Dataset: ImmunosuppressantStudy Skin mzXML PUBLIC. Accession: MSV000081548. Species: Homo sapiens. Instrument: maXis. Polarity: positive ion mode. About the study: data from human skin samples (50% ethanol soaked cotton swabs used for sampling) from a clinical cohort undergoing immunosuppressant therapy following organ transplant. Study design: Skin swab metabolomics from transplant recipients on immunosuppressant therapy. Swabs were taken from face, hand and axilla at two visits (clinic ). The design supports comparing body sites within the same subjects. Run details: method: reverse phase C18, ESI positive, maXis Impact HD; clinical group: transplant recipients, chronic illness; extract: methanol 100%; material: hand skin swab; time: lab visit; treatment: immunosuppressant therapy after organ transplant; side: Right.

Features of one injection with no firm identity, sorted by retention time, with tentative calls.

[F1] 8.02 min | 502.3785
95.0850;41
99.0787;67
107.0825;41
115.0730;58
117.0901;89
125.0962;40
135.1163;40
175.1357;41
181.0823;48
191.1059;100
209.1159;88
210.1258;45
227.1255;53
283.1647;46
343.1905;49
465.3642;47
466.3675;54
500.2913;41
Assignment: Fragments with one fitting formula: 135.1163 C10H15+, 95.0850 C7H11+.

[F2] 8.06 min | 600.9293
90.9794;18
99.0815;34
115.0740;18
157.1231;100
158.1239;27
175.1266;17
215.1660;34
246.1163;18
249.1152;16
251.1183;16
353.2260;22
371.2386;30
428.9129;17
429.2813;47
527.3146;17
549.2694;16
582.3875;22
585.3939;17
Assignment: Fragments with one fitting formula: 157.1231 C9H17O2+, 99.0815 C6H11O+.

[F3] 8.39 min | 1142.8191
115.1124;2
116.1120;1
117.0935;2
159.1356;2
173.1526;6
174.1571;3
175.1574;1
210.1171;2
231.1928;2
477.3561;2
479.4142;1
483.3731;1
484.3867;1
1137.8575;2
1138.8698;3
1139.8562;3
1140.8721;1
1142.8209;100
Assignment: Fragments with one fitting formula: 115.1124 C7H15O+.

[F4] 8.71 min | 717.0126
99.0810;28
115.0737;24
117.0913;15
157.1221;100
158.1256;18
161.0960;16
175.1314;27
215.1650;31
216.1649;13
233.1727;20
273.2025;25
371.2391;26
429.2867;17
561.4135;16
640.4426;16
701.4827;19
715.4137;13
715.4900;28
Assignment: Fragments with one fitting formula: 117.0913 C6H13O2+, 99.0810 C6H11O+.

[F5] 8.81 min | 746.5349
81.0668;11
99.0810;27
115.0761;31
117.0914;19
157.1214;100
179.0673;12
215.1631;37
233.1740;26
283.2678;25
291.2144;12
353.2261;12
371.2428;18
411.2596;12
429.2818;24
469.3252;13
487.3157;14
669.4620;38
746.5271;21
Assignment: Fragments with one fitting formula: 117.0914 C6H13O2+, 115.0761 C6H11O2+, 99.0810 C6H11O+.

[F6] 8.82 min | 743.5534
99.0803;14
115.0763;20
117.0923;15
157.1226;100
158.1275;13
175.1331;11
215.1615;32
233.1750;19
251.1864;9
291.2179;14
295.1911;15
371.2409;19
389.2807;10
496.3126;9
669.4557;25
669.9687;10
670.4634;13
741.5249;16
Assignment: Fragments with one fitting formula: 157.1226 C9H17O2+, 115.0763 C6H11O2+.

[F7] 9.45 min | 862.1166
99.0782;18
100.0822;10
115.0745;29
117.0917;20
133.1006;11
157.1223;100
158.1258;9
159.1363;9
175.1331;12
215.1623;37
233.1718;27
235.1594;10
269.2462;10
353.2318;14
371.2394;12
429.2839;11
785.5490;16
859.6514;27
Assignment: Fragments with one fitting formula: 133.1006 C10H13+, 117.0917 C6H13O2+.

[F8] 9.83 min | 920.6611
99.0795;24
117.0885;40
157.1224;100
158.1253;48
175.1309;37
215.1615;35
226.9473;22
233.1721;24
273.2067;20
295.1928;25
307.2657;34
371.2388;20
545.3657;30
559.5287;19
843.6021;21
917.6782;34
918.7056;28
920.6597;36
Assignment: Unknown.
